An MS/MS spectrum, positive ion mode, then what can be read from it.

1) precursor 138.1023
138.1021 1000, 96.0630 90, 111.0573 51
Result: Tentative composition C7H12N3+. A better scan would help confirm this. RT 597 s.

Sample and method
Instrument: maXis
Study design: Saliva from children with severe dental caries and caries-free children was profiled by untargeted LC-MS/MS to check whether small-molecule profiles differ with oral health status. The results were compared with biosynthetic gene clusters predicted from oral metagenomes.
Run type: blank
Method: C18 reverse phase, ESI positive, maXis
Data set: Children Saliva
